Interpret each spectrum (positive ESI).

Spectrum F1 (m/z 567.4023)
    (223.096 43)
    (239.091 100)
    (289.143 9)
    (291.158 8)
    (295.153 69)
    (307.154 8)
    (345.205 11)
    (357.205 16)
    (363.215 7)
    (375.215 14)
[M+H]+ of C36H54O5; a weak lead is Furoadhyperforin B, CCC(C)C(=O)C12C(=O)C3=C(OC(C(C)(C)O)C3)C(CC=C(C)C)(CC(CC=C(C)C)C1(C)CCC=C(C)C)C2=O or something close to it. Confidence 0.52. tR 12.9 min.
Assigned peaks: 223.096 C12H15O4+; 239.091 C12H15O5+; 289.143 C17H21O4+; 291.158 C17H23O4+; 295.153 C16H23O5+; 307.154 C17H23O5+; 345.205 C21H29O4+; 357.205 C22H29O4+; 363.215 C21H31O5+; 375.215 C22H31O5+ loss of C14H24

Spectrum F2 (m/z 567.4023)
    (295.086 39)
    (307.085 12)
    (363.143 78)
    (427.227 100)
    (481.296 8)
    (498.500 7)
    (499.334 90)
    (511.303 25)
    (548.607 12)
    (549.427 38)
The ion is C36H55O5+. This scan alone may not settle the call. Much of the strong signal is not assigned to this ion. tR 12.9 min.

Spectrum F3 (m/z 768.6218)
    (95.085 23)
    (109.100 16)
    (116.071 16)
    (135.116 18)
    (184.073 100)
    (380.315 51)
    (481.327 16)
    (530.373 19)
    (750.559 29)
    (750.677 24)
Tentatively the lipid PE O-40:2 (C45H88NO7P, [M+H-H2O]+). This scan alone may not settle the call. Confidence 0.69. tR 12.9 min.
Assigned peaks: 95.085 C7H11+; 109.100 C8H13+; 116.071 C5H10NO2+; 135.116 C10H15+; 184.073 C5H15NO4P+; 380.315 C23H42NO3+

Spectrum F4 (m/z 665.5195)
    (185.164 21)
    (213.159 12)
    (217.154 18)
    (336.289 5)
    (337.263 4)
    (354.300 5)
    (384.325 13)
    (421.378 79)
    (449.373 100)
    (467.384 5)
Ion formula probably C37H69N4O6+. Confidence 0.63. tR 13.0 min.
Assigned peaks: 185.164 C10H21N2O+; 213.159 C11H21N2O2+; 217.154 C10H21N2O3+; 336.289 C21H38NO2+; 337.263 C23H33N2+; 354.300 C21H40NO3+; 384.325 C26H42NO+; 421.378 C26H49N2O2+; 449.373 C27H49N2O3+; 467.384 C27H51N2O4+ loss of C10H18N2O2

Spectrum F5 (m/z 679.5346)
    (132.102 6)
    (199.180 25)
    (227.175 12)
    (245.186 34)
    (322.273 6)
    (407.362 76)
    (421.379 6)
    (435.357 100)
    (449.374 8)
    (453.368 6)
Ion formula probably C38H71N4O6+. Confidence 0.58. tR 13.0 min.
Assigned peaks: 132.102 C6H14NO2+; 199.180 C11H23N2O+; 227.175 C12H23N2O2+; 245.186 C12H25N2O3+; 322.273 C20H36NO2+; 407.362 C25H47N2O2+; 421.379 C26H49N2O2+; 435.357 C26H47N2O3+; 449.374 C27H49N2O3+; 453.368 C26H49N2O4+

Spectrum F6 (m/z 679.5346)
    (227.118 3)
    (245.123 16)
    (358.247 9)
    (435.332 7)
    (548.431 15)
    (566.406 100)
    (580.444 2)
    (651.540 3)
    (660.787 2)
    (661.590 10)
Tentative formulas, best first: C36H76N2O7P+ 0.09. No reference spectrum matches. tR 13.0 min.

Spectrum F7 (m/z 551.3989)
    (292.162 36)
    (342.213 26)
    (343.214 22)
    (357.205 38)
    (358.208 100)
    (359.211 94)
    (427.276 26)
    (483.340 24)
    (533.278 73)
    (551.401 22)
Ion formula probably C36H53O4+. The selected precursor is its M+2 isotope peak. tR 13.0 min.

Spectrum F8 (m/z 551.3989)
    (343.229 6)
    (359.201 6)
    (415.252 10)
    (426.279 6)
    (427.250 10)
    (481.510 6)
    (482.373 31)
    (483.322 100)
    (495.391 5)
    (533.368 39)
Ion formula probably C36H53O4+. The selected precursor is its M+2 isotope peak. tR 13.0 min.

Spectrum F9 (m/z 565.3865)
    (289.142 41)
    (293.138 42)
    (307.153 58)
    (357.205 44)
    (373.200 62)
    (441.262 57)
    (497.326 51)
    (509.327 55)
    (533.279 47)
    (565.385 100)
C36H53O5+; most likely C36H52O5 as [M+H]+. No structure assigned. Confidence 0.73. tR 13.0 min.
Assigned peaks: 289.142 C17H21O4+; 293.138 C16H21O5+; 307.153 C17H23O5+; 357.205 C22H29O4+; 373.200 C22H29O5+ loss of C14H24; 441.262 C27H37O5+ loss of C9H16; 497.326 C31H45O5+ loss of C5H8; 509.327 C32H45O5+ loss of C4H8; 565.385 C36H53O5+ precursor

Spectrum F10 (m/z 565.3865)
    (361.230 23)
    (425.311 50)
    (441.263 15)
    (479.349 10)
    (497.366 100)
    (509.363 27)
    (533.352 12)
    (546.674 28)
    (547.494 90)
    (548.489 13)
The ion is C36H53O5+. This scan alone may not settle the call. Much of the strong signal is not assigned to this ion. tR 13.0 min.

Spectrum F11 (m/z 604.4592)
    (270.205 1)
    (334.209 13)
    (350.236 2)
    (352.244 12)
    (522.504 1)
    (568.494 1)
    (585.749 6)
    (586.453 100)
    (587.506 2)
The ion is C33H66NO6S+. This scan alone may not settle the call. tR 13.0 min.

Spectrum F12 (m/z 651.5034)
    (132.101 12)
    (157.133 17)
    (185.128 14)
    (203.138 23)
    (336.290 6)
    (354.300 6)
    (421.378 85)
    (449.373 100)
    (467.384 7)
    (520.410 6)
Low-mass fragments fit 157.133 C8H17N2O+, 132.101 C6H14NO2+. No formula scored well. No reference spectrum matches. tR 13.0 min.

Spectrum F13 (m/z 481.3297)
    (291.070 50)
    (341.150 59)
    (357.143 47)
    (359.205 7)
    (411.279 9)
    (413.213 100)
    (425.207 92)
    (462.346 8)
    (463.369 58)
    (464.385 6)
Ion formula probably C31H45O4+. This scan alone may not settle the call. Much of the strong signal is not assigned to this ion. tR 13.0 min.

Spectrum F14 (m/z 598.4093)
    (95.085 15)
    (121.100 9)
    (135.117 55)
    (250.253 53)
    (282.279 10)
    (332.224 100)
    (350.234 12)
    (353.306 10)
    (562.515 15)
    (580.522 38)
Low-mass fragments fit 135.117 C10H15+, 121.100 C9H13+, 95.085 C7H11+. No formula scored well. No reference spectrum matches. tR 13.1 min.

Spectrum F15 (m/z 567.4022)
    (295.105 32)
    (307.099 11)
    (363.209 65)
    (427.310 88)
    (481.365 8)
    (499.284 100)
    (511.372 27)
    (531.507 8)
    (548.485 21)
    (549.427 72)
The ion is C36H55O5+. This scan alone may not settle the call. Much of the strong signal is not assigned to this ion. tR 13.1 min.

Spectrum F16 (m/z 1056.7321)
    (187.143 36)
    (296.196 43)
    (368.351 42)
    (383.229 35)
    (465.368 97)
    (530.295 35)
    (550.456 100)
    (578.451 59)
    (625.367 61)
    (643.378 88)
No formula scored well. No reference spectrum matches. tR 13.1 min.

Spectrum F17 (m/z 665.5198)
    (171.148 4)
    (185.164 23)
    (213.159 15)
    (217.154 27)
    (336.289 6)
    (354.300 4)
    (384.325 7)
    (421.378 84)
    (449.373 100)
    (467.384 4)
Ion formula probably C37H69N4O6+. Confidence 0.63. tR 13.1 min.
Assigned peaks: 185.164 C10H21N2O+; 213.159 C11H21N2O2+; 217.154 C10H21N2O3+; 336.289 C21H38NO2+; 354.300 C21H40NO3+; 384.325 C26H42NO+; 421.378 C26H49N2O2+; 449.373 C27H49N2O3+

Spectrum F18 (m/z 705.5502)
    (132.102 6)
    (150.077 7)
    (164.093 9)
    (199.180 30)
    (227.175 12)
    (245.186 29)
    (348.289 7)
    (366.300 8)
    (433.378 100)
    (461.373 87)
Low-mass fragments fit 164.093 C7H10N5+, 150.077 C6H8N5+, 132.102 C6H14NO2+. No formula scored well. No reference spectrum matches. tR 13.1 min.

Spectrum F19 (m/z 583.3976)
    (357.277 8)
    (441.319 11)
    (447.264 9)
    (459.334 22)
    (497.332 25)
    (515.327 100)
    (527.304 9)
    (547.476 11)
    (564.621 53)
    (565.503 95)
The ion is C36H55O6+. This scan alone may not settle the call. Much of the strong signal is not assigned to this ion. tR 13.1 min.

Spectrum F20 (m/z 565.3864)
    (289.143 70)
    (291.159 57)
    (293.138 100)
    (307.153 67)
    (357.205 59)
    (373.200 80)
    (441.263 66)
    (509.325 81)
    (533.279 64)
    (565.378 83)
Precursor loses C4H8 to 509.325. Tentative formulas, best first: C36H53O5+ 0.68. Assuming C36H53O5+: peaks explained: 509.325 C32H45O5+, 441.263 C27H37O5+, 373.200 C22H29O5+, 357.205 C22H29O4+, 307.153 C17H23O5+, 293.138 C16H21O5+, 291.159 C17H23O4+, 289.143 C17H21O4+. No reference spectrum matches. tR 13.2 min.

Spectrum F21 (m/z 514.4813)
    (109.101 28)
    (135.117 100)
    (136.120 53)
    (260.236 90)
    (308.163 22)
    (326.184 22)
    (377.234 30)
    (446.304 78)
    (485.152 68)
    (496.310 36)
Ion formula probably C31H64NO4+. tR 13.2 min.

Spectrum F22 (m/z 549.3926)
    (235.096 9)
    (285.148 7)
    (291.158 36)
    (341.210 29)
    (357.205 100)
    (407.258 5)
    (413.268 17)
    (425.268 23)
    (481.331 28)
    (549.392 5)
Ion formula probably C36H53O4+. Class: Prenol lipids. Confidence 0.79. tR 13.2 min.
Assigned peaks: 235.096 C13H15O4+; 285.148 C18H21O3+; 291.158 C17H23O4+; 341.210 C22H29O3+; 357.205 C22H29O4+ loss of C14H24; 407.258 C27H35O3+ loss of C9H18O; 413.268 C26H37O4+ loss of C10H16; 425.268 C27H37O4+ loss of C9H16; 481.331 C31H45O4+ loss of C5H8; 549.392 C36H53O4+ precursor

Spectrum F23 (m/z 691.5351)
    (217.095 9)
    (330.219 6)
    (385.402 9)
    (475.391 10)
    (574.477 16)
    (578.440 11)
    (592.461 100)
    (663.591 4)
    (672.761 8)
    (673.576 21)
Tentative formulas, best first: C37H76N2O7P+ 0.66. If right, neutral C37H75N2O7P, [M+H]+. Assuming C37H76N2O7P+: assigned ions: 475.391 C27H56O4P+, 385.402 C25H53O2+, 330.219 C17H33NO3P+, 217.095 C5H18N2O5P+. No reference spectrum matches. tR 13.2 min.

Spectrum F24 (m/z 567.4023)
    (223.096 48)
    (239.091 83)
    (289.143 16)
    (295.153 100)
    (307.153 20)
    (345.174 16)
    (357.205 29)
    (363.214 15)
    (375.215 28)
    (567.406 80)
[M+H]+ of C36H54O5; a weak lead is Furoadhyperforin B, CCC(C)C(=O)C12C(=O)C3=C(OC(C(C)(C)O)C3)C(CC=C(C)C)(CC(CC=C(C)C)C1(C)CCC=C(C)C)C2=O or something close to it. This scan alone may not settle the call. Confidence 0.51. tR 13.2 min.
Assigned peaks: 223.096 C12H15O4+; 239.091 C12H15O5+; 289.143 C17H21O4+; 295.153 C16H23O5+; 307.153 C17H23O5+; 357.205 C22H29O4+; 363.214 C21H31O5+; 375.215 C22H31O5+ loss of C14H24; 567.406 C36H55O5+ precursor

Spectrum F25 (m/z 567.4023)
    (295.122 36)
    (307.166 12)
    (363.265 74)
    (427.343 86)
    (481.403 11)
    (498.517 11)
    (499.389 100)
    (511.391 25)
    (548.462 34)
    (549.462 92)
The ion is C36H55O5+. This scan alone may not settle the call. tR 13.2 min.

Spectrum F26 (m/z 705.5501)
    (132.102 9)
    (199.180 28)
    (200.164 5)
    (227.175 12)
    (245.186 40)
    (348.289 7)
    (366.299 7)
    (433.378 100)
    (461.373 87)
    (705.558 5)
Tentative formulas, best first: C38H78N2O7P+ 0.79; C40H73N4O6+ 0.10. If right, neutral C38H77N2O7P, [M+H]+. Assuming C38H78N2O7P+: main product ions: 461.373 C26H54O4P+, 433.378 C25H54O3P+, 366.299 C22H40NO3+, 348.289 C22H38NO2+, 245.186 C12H25N2O3+, 227.175 C12H23N2O2+, 200.164 C11H22NO2+, 199.180 C11H23N2O+, 132.102 C6H14NO2+. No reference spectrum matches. tR 13.3 min.

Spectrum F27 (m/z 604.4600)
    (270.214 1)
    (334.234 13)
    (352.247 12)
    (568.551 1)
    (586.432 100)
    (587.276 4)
The ion is C33H66NO6S+. This scan alone may not settle the call. tR 13.3 min.

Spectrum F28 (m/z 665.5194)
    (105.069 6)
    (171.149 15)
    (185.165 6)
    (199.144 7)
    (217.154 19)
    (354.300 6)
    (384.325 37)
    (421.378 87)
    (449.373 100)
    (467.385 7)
Ion formula probably C37H69N4O6+. Confidence 0.63. tR 13.3 min.
Assigned peaks: 105.069 C8H9+; 171.149 C9H19N2O+; 185.165 C10H21N2O+; 199.144 C10H19N2O2+; 217.154 C10H21N2O3+; 354.300 C21H40NO3+; 384.325 C26H42NO+; 421.378 C26H49N2O2+; 449.373 C27H49N2O3+; 467.385 C27H51N2O4+ loss of C10H18N2O2

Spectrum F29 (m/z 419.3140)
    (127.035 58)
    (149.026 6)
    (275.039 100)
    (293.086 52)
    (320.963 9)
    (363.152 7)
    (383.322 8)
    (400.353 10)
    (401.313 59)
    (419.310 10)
The ion is C26H43O4+. This scan alone may not settle the call. Much of the strong signal is not assigned to this ion. tR 13.3 min.

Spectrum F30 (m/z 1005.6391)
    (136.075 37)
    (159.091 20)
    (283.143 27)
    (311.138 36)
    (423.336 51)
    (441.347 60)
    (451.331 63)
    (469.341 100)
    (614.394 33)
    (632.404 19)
Low-mass fragments fit 159.091 C10H11N2+, 136.075 C8H10NO+. Commonly read as 159.091 (tryptophan immonium), 136.075 (tyrosine immonium), though other structures fit. No formula scored well. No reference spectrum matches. tR 13.3 min.

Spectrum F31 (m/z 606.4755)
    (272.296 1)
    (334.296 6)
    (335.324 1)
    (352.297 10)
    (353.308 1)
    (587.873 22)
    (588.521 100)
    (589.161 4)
The ion is C33H68NO6S+. This scan alone may not settle the call. Much of the strong signal is not assigned to this ion. tR 13.3 min.

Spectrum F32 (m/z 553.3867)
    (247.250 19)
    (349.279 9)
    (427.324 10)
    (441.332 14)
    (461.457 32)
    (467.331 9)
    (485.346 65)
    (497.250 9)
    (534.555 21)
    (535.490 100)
The ion is C35H53O5+. This scan alone may not settle the call. Much of the strong signal is not assigned to this ion. tR 13.3 min.

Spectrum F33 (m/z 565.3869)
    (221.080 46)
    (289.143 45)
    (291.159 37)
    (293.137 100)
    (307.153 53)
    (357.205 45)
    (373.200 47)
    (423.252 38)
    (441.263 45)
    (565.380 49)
C36H53O5+; most likely C36H52O5 as [M+H]+. No structure assigned. Class: Prenol lipids. Confidence 0.77. tR 13.3 min.
Ranked candidates for C36H52O5 [M+H]+: 0.10 CCC(C)C(=O)C12C(=O)C3=C(OC(C)(C)C4OC34)C(CC=C(C)C)(CC(CC=C(C)C)C1(C)CCC=C(C)C)C2=O (in silico); 0.04 CCC(C)C(=O)C12C(=O)C3(CC=C(C)CCC=C(C)C)CC(C(C4OC4(C)C)C(CC=C(C)C)(C3=O)C1=O)C2(C)C; 0.86 none of these
Assigned peaks: 221.080 C12H13O4+; 289.143 C17H21O4+; 291.159 C17H23O4+; 293.137 C16H21O5+; 307.153 C17H23O5+; 357.205 C22H29O4+; 373.200 C22H29O5+ loss of C14H24; 423.252 C27H35O4+ loss of C9H18O; 441.263 C27H37O5+ loss of C9H16

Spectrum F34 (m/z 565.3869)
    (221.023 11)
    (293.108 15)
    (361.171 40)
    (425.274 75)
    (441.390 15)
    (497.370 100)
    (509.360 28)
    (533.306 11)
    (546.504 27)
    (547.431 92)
Ion formula probably C36H53O5+. This scan alone may not settle the call. Much of the strong signal is not assigned to this ion. tR 13.3 min.

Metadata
Source given for the study: soil microbial community
MS platform: LTQ Orbitrap Velos Pro
Preparation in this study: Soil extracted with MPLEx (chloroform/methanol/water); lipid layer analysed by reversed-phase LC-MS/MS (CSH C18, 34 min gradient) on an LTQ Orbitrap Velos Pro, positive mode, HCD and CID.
Sample: treatment: rewetting with water to 19% gravimetric water; material: arid grassland soil; method: LC-MS/MS positive mode, reversed-phase lipidomics; time: 10 min after wet-up
Title: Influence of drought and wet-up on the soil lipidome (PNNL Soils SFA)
